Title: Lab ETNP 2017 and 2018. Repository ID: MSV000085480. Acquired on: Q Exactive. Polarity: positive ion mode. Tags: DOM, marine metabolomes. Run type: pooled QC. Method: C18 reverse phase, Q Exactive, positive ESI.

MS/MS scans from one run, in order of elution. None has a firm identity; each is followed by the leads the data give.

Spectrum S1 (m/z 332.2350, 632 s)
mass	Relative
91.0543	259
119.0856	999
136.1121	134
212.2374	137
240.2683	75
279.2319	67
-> By mass alone: 136.1121 C9H14N+, 119.0856 C9H11+, 91.0543 C7H7+. Often a marker: 91.0543 (benzyl or tropylium); isomers are possible. Formula candidates: C17H35NO3P+ 0.20. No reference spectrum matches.

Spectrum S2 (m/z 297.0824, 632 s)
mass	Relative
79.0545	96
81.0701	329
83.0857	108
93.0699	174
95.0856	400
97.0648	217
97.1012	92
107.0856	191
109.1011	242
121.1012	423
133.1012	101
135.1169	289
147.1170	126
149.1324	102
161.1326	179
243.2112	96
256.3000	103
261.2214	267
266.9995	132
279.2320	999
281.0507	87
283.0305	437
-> By mass alone: 97.0648 C6H9O+, 95.0856 C7H11+, 93.0699 C7H9+, 83.0857 C6H11+, 81.0701 C6H9+, 79.0545 C6H7+. No formula scored well. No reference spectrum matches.

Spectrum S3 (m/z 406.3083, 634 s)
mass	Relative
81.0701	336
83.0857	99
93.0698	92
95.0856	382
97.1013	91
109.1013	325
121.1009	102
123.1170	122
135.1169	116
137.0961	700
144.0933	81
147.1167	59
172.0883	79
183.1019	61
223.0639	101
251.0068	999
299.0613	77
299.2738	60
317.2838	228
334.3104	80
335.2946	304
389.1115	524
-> By mass alone: 147.1167 C11H15+, 137.0961 C9H13O+, 135.1169 C10H15+, 123.1170 C9H15+, 121.1009 C9H13+, 109.1013 C8H13+, 97.1013 C7H13+, 95.0856 C7H11+, 93.0698 C7H9+, 83.0857 C6H11+, 81.0701 C6H9+. No formula scored well. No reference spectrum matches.
